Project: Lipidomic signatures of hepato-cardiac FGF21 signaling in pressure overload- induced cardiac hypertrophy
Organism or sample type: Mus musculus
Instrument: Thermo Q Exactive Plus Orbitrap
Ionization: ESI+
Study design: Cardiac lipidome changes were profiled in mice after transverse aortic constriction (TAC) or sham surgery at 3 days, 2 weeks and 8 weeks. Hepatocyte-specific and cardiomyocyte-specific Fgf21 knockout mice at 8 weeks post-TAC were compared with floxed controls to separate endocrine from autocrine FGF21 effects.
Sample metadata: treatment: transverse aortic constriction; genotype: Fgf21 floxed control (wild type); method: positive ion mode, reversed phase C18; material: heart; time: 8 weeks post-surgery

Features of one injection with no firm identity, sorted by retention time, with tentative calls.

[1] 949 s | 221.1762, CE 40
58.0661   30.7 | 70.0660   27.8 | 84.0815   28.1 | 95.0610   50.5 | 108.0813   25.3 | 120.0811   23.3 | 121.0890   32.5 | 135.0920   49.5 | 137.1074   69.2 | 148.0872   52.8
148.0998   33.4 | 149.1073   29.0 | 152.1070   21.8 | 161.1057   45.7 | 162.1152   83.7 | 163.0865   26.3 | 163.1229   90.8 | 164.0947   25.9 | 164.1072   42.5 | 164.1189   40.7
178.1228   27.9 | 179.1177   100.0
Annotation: Composition C12H21N4+; not identified further. Another ion of the same compound would help confirm this. (p = 0.97) The spectrum may be mixed.

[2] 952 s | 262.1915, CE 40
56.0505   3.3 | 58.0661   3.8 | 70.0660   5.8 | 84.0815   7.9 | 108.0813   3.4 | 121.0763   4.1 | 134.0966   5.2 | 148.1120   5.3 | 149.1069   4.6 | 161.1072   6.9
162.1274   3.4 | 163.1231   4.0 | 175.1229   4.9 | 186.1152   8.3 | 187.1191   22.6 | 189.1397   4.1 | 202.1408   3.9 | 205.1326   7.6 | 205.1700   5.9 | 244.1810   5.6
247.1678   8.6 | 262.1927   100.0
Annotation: Fragments with one fitting formula: 121.0763 C7H9N2+, 84.0815 C5H10N+, 70.0660 C4H8N+. The spectrum may be mixed.

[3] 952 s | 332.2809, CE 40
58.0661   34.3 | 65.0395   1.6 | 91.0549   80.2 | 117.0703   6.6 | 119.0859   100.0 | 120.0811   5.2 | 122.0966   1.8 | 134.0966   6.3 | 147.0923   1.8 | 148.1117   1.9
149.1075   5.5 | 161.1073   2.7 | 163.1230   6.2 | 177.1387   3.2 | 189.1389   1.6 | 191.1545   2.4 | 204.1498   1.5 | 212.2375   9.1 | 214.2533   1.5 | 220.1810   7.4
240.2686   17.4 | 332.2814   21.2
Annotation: Fragments with one fitting formula: 119.0859 C9H11+, 91.0549 C7H7+, 58.0661 C3H8N+. Tentative formulas, best first: C18H38NO4+, score 0.45; C19H34N5+, score 0.15. The spectrum may be mixed.

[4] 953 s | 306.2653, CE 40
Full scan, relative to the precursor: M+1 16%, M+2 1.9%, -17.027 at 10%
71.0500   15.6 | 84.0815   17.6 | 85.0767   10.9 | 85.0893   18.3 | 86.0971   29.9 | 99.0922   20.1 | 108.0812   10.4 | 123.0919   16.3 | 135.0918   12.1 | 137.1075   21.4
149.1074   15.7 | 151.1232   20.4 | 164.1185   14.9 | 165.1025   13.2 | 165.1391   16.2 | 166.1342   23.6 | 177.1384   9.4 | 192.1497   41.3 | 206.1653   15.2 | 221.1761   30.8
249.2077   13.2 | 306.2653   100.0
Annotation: Fragments with one fitting formula: 166.1342 C9H16N3+, 137.1075 C8H13N2+, 86.0971 C5H12N+.

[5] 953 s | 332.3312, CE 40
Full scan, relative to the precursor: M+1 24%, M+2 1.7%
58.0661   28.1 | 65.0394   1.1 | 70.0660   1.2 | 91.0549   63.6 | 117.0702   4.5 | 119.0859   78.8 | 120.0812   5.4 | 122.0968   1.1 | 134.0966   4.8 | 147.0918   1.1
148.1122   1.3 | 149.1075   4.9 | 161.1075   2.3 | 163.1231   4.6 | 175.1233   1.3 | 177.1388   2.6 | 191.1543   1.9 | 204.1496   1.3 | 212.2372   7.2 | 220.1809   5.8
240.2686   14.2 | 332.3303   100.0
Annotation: Tentative formulas, best first: C23H42N+, score 0.83. If C23H42N+: main product ions: 119.0859 C9H11+, 91.0549 C7H7+.

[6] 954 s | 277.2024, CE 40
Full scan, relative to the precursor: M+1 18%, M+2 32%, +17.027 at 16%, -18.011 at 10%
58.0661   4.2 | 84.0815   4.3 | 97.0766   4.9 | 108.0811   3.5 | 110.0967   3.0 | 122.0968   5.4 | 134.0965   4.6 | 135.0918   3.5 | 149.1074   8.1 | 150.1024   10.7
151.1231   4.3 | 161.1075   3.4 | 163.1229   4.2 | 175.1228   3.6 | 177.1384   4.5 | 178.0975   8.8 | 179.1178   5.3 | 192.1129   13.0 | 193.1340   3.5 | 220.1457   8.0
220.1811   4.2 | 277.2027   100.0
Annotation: Fragments with one fitting formula: 149.1074 C9H13N2+, 97.0766 C5H9N2+, 84.0815 C5H10N+.

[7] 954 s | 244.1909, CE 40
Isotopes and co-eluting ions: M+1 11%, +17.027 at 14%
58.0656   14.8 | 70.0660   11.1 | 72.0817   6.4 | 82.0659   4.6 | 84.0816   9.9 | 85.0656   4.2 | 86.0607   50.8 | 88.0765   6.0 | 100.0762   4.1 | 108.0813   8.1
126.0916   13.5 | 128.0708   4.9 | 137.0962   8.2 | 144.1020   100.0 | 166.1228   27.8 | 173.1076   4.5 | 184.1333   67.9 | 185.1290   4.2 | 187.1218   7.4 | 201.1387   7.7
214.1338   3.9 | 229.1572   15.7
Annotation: Fragments with one fitting formula: 86.0607 C4H8NO+, 70.0660 C4H8N+, 58.0656 C3H8N+.

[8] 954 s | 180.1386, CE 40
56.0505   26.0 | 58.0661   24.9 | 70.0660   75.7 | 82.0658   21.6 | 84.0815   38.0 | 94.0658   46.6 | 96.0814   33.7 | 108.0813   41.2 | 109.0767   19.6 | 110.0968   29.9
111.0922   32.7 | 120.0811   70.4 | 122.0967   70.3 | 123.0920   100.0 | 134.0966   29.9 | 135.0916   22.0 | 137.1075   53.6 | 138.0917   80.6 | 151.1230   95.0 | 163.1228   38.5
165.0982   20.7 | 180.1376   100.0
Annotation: Mass differences fit C3H6 to 138.0917. Assigned ions: 138.0917 C8H12NO+, 70.0660 C4H8N+. Tentative composition C11H18NO+. (p = 0.52) The spectrum may be mixed.

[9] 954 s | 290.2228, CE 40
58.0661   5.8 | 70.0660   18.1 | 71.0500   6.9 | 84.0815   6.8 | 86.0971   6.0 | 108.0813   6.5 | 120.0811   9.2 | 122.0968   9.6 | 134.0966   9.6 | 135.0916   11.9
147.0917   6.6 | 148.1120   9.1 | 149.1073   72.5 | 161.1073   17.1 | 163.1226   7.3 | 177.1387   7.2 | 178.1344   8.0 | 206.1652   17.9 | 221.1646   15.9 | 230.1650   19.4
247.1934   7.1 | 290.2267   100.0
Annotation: Fragments with one fitting formula: 84.0815 C5H10N+, 71.0500 C4H7O+, 70.0660 C4H8N+. The spectrum may be mixed.

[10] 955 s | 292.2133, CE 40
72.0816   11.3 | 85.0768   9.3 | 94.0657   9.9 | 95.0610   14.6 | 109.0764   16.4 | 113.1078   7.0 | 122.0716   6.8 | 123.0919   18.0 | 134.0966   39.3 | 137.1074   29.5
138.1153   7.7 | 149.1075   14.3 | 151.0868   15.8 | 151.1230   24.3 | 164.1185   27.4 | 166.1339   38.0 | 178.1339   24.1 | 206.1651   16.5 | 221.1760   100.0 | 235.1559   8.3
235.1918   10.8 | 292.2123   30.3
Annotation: Fragments with one fitting formula: 164.1185 C9H14N3+, 137.1074 C8H13N2+, 123.0919 C7H11N2+. The spectrum may be mixed.

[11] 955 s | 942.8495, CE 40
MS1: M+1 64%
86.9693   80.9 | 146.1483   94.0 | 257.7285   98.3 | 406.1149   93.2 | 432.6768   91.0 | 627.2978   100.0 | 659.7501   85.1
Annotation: Tentative composition C60H112NO6+. Much of the strong signal is not assigned to this ion.

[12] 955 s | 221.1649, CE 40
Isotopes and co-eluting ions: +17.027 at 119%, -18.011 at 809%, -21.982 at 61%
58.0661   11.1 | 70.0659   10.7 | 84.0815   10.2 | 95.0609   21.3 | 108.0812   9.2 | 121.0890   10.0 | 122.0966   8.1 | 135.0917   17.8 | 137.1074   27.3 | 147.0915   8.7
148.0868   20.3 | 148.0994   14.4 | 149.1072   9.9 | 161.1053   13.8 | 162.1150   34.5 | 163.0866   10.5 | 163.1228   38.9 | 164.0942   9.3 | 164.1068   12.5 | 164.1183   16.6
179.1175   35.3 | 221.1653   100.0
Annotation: Mass differences fit C3H6 to 179.1175. Tentative composition C13H21N2O+. Another ion of the same compound would help confirm this. (p = 0.67)

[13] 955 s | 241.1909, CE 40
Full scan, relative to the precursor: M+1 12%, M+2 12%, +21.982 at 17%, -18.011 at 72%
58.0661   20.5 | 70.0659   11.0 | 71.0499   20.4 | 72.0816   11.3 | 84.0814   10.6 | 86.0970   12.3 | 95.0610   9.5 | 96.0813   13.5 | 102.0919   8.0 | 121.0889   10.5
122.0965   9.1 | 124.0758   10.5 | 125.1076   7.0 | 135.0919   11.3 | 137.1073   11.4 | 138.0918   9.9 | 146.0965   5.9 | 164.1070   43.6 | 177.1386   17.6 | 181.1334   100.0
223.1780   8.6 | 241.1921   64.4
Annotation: Tentative composition C13H25N2O2+. Another ion of the same compound would help confirm this. (p = 0.87)

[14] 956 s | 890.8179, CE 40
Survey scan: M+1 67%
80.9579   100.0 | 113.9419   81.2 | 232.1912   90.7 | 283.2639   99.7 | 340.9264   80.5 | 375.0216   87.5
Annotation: Assigned ions: 283.2639 C18H35O2+, 232.1912 C12H26NO3+. Tentative composition C56H108NO6+. Much of the strong signal is not assigned to this ion.

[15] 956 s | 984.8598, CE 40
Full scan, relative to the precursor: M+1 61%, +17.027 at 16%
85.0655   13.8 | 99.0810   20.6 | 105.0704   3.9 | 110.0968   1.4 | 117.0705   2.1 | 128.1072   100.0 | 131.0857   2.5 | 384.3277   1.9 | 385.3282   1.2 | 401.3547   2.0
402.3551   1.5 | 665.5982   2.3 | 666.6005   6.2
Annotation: Fragments with one fitting formula: 99.0810 C6H11O+, 85.0655 C5H9O+.
